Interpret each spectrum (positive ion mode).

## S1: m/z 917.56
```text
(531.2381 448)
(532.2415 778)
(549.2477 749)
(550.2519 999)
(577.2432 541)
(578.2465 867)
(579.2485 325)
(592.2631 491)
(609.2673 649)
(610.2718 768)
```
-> No confident match or formula. Elutes at 594 s.

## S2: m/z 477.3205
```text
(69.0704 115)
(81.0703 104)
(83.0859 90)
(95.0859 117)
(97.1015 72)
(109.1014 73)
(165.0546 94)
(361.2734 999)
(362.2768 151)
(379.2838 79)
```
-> Low-mass fragments fit 109.1014 C8H13+, 97.1015 C7H13+, 95.0859 C7H11+, 83.0859 C6H11+, 81.0703 C6H9+, 69.0704 C5H9+. Elutes at 473 s.

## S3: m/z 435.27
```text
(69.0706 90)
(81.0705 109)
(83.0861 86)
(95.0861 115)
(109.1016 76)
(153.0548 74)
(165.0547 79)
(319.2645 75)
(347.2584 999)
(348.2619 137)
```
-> Low-mass fragments fit 153.0548 C8H9O3+, 109.1016 C8H13+, 95.0861 C7H11+, 83.0861 C6H11+, 81.0705 C6H9+, 69.0706 C5H9+. Elutes at 435 s.

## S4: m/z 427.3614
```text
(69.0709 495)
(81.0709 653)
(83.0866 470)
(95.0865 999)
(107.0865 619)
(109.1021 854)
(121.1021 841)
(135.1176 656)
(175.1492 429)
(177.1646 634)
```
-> Not annotated. Elutes at 452 s.

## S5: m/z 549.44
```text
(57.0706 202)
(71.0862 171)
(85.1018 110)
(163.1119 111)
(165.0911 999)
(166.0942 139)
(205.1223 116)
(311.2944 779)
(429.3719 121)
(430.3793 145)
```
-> Low-mass fragments fit 163.1119 C11H15O+, 85.1018 C6H13+, 71.0862 C5H11+. Elutes at 504 s.

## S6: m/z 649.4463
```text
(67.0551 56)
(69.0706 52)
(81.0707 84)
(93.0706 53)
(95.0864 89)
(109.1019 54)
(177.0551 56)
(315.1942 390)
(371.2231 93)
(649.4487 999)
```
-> Low-mass fragments fit 109.1019 C8H13+, 93.0706 C7H9+. Elutes at 506 s.

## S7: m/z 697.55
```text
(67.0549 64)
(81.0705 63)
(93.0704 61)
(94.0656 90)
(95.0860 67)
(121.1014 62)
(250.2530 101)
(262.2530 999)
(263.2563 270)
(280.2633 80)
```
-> Low-mass fragments fit 95.0860 C7H11+, 94.0656 C6H8N+, 93.0704 C7H9+, 81.0705 C6H9+, 67.0549 C5H7+. Elutes at 543 s.

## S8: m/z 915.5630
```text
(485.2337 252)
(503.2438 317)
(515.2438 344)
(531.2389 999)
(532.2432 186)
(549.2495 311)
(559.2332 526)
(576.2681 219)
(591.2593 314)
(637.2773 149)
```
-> Not annotated. Elutes at 530 s.

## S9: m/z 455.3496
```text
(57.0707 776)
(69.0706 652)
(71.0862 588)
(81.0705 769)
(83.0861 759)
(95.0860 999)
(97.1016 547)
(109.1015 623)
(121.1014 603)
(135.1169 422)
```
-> Low-mass fragments fit 109.1015 C8H13+, 97.1016 C7H13+, 95.0860 C7H11+, 83.0861 C6H11+, 81.0705 C6H9+, 71.0862 C5H11+, 69.0706 C5H9+. Elutes at 457 s.

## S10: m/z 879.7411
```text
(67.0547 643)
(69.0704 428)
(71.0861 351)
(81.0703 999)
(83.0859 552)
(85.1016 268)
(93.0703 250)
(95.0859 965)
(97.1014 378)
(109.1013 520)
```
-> Low-mass fragments fit 109.1013 C8H13+, 97.1014 C7H13+, 95.0859 C7H11+, 93.0703 C7H9+, 85.1016 C6H13+, 83.0859 C6H11+, 81.0703 C6H9+, 71.0861 C5H11+, 69.0704 C5H9+, 67.0547 C5H7+. Elutes at 616 s.

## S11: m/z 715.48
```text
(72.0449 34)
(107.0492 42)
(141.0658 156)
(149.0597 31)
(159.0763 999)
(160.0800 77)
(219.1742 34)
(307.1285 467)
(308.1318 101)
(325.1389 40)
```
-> Low-mass fragments fit 159.0763 C6H11N2O3+, 141.0658 C6H9N2O2+. Elutes at 436 s.

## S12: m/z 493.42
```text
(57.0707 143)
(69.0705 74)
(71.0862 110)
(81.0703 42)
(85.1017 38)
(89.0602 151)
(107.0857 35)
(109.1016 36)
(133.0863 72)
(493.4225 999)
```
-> Low-mass fragments fit 133.0863 C6H13O3+, 109.1016 C8H13+, 107.0857 C8H11+, 89.0602 C4H9O2+, 85.1017 C6H13+, 81.0703 C6H9+, 71.0862 C5H11+, 69.0705 C5H9+. Elutes at 502 s.

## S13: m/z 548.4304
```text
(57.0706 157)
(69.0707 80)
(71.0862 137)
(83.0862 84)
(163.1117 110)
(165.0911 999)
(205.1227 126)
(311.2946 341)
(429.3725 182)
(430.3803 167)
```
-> Low-mass fragments fit 163.1117 C11H15O+, 83.0862 C6H11+, 71.0862 C5H11+. Elutes at 503 s.

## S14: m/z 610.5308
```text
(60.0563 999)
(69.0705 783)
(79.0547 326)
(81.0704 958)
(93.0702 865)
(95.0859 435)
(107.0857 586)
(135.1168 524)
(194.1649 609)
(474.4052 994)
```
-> Low-mass fragments fit 107.0857 C8H11+, 95.0859 C7H11+, 93.0702 C7H9+, 81.0704 C6H9+, 79.0547 C6H7+, 69.0705 C5H9+. Elutes at 447 s.

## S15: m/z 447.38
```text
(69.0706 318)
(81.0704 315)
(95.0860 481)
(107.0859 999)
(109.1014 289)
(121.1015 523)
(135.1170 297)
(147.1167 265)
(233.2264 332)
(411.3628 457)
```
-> Low-mass fragments fit 147.1167 C11H15+, 109.1014 C8H13+, 107.0859 C8H11+, 95.0860 C7H11+, 81.0704 C6H9+, 69.0706 C5H9+. Elutes at 441 s.

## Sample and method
Organism: Euphorbiaceae
MS platform: Q-Exactive Plus
Preparation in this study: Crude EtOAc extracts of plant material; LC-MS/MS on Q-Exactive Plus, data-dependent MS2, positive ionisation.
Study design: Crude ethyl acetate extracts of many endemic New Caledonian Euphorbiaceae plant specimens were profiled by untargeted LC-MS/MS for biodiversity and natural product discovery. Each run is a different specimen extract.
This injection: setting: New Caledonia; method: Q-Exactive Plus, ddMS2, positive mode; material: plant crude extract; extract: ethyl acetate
Dataset: New Caledonian Euphorbiaceae part2
